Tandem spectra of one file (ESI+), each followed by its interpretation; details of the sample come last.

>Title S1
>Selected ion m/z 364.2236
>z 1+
    [72.081, 100] [C4H10N+]
    [171.149, 64] [C9H19N2O+ loss of C10H11NO3]
    [199.144, 26] [C10H19N2O2+ loss of C9H11NO2]
    [122.027, 9]
    [84.081, 7] [C5H10N+]
    [86.097, 7] [C5H12N+]
    [120.081, 6] [C8H10N+]
    [265.155, 6] [C14H21N2O3+ loss of C5H9NO]
    [166.087, 6] [C9H12NO2+ loss of C10H18N2O2]
    [70.066, 5] [C4H8N+]
    [311.200, 5]
    [241.159, 5] [C17H21O+ loss of C2H9N3O3]
    [189.091, 4] [C12H13O2+ loss of C7H17N3O2]
    [60.045, 4] [C2H6NO+]
//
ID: Likely Val-Val-Phe, CC(C)C(N)C(=O)NC(C(=O)NC(Cc1ccccc1)C(=O)O)C(C)C or a close isomer (C19H29N3O4, [M+H]+). Likely class: Polypeptides. Estimated probability 0.74. Eluted at 2.8 min.
Structure candidates for C19H29N3O4 [M+H]+, most likely first: 74% Val-Val-Phe, CC(C)C(N)C(=O)NC(C(=O)NC(Cc1ccccc1)C(=O)O)C(C)C; 26% not listed

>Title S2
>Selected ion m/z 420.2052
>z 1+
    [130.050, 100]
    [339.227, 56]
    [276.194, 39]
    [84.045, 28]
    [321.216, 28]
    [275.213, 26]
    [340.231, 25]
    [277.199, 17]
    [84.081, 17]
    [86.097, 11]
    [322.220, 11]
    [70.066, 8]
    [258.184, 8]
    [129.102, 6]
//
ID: Low-mass fragments fit 130.050 C5H8NO3+, 86.097 C5H12N+, 84.081 C5H10N+, 84.045 C4H6NO+, 70.066 C4H8N+. Eluted at 2.8 min.

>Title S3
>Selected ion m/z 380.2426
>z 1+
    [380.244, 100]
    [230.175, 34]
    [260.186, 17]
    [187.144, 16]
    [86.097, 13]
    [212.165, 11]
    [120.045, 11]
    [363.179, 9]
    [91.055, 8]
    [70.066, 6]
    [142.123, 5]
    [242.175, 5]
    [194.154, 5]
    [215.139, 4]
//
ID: Low-mass fragments fit 142.123 C8H16NO+, 91.055 C7H7+, 86.097 C5H12N+, 70.066 C4H8N+. Eluted at 2.8 min.

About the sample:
Organism or sample type: Rattus norvegicus
Instrument: Q Exactive
Sample: material: feces; method: C18 reverse phase, positive mode, Q Exactive; time: time point 2; treatment: control diet; strain: Sprague Dawley; latitude and longitude as deposited: 42.06 N, 87.67 W; extract: methanol-water methanol-water (1:1)
Project: ONR Primary - Stool and Plasma
